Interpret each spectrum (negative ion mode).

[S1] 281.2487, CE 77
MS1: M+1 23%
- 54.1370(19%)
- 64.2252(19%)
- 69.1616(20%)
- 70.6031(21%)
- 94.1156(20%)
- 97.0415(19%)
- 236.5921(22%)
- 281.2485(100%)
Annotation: Ion formula C18H33O2-; adduct and structure open. This scan alone may not settle the call. Some main peaks are unassigned, so the spectrum may be mixed. tR 18.7 min.

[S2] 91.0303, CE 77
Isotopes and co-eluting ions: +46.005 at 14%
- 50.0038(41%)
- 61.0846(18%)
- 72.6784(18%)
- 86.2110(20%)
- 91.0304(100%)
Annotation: Ion formula C5H3N2-; adduct and structure open. This scan alone may not settle the call. tR 18.7 min.

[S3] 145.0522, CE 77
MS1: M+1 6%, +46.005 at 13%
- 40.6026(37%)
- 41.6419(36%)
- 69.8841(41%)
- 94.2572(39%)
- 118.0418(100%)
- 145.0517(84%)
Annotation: Ion formula C7H5N4-; adduct and structure open. This scan alone may not settle the call. tR 18.7 min.

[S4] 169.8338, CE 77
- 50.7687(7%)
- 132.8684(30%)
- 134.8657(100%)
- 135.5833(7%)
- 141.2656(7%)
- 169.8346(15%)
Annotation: Likely inorganic or metal-containing ion. This scan alone may not settle the call. Confidence 0.78. tR 18.7 min.

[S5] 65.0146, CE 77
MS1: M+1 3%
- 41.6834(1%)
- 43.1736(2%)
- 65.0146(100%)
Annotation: Ion formula C3HN2-; adduct and structure open. This scan alone may not settle the call. tR 18.7 min.

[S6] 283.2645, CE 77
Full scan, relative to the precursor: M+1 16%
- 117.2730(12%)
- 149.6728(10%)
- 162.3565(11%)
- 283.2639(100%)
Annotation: Ion formula C18H35O2-; adduct and structure open. This scan alone may not settle the call. tR 18.7 min.

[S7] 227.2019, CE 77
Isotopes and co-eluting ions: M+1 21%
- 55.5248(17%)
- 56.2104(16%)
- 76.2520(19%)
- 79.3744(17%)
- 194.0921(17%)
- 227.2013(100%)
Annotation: Ion formula C14H27O2-; adduct and structure open. This scan alone may not settle the call. tR 18.7 min.

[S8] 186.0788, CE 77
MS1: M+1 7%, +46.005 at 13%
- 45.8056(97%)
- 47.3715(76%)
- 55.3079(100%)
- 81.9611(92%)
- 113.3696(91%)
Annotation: Tentative composition C9H8N5-. This scan alone may not settle the call. Some main peaks are unassigned, so the spectrum may be mixed. tR 18.7 min.

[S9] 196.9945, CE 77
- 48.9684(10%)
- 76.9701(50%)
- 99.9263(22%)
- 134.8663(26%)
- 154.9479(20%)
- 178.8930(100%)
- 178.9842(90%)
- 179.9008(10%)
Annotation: Likely inorganic or metal-containing ion. Confidence 0.80. The spectrum may be mixed. tR 18.7 min.

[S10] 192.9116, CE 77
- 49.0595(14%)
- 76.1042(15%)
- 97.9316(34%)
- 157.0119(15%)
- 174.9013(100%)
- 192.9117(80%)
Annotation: Likely inorganic or metal-containing ion. This scan alone may not settle the call. Confidence 0.78. tR 18.7 min.

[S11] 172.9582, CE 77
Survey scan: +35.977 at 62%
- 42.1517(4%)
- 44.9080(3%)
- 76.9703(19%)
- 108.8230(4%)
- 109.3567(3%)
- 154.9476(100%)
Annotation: Tentative composition C2H5O5S2-. This scan alone may not settle the call. Confidence 0.87. tR 18.7 min.
Peak formulas, by exact mass: 76.9703 CHO2S-; 154.9476 C2H3O4S2-

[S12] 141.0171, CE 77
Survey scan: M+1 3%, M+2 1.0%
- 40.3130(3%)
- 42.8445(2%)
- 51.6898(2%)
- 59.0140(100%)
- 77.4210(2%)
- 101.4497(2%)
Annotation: Tentative composition C4H6NaO4-. Another ion of the same compound would help confirm this. Confidence 0.89. tR 18.7 min.
Peak formulas, by exact mass: 59.0140 C2H3O2-

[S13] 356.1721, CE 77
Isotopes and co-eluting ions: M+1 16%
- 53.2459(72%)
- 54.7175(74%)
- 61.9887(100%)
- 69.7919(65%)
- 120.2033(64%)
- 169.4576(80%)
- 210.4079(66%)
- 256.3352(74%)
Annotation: Tentative composition C17H26NO7-. This scan alone may not settle the call. Some main peaks are unassigned, so the spectrum may be mixed. tR 18.7 min.

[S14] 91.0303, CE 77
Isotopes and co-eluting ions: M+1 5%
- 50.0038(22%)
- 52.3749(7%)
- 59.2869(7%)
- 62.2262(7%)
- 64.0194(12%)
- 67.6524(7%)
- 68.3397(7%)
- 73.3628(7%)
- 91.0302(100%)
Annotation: C5H3N2-; most likely C5H4N2 as [M-H]-. No structure assigned. tR 18.7 min.

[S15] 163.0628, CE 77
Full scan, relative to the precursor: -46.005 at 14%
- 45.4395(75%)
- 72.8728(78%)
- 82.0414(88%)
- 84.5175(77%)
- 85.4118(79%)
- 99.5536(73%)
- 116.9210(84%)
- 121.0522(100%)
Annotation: Ion formula C7H7N4O-; adduct and structure open. This scan alone may not settle the call. Some main peaks are unassigned, so the spectrum may be mixed. tR 18.7 min.

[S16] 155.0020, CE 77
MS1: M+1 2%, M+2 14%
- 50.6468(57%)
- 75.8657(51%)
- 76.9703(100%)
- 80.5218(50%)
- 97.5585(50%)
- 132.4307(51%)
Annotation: Tentative composition C3H7O5S-. This scan alone may not settle the call. tR 18.7 min.

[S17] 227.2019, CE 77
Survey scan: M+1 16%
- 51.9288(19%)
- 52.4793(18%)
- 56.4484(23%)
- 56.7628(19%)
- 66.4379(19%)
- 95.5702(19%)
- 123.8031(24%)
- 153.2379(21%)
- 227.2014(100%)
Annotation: Ion formula C14H27O2-; adduct and structure open. This scan alone may not settle the call. Some main peaks are unassigned, so the spectrum may be mixed. tR 18.7 min.

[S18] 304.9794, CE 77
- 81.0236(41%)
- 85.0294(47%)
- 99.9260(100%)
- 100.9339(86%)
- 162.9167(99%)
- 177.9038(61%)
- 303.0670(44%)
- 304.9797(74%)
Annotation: Likely inorganic or metal-containing ion. Confidence 0.80. tR 18.7 min.

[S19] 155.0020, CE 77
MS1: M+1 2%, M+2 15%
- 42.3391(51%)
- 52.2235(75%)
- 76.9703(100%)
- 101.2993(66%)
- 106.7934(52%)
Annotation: Ion formula C3H7O5S-; adduct and structure open. This scan alone may not settle the call. tR 18.8 min.

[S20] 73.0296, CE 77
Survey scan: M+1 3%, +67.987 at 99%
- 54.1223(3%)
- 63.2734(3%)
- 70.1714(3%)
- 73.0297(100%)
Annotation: Ion formula C3H5O2-; adduct and structure open. This scan alone may not settle the call. tR 18.7 min.

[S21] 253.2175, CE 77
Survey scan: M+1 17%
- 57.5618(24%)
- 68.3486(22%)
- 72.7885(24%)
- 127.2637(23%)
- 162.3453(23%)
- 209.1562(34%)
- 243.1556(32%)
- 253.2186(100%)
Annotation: Ion formula C16H29O2-; adduct and structure open. This scan alone may not settle the call. Some main peaks are unassigned, so the spectrum may be mixed. tR 18.7 min.

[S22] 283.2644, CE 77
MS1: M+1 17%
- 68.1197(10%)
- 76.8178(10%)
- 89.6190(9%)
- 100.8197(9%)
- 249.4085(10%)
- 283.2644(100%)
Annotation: Tentative composition C18H35O2-. This scan alone may not settle the call. tR 18.7 min.

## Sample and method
Sample origin: Escherichia coli
Acquired on: Thermo Orbitrap Exploris 240
Strain: clinical isolate
Dose: 4x MIC
Time: 4 h
Material: bacterial cell pellet
Data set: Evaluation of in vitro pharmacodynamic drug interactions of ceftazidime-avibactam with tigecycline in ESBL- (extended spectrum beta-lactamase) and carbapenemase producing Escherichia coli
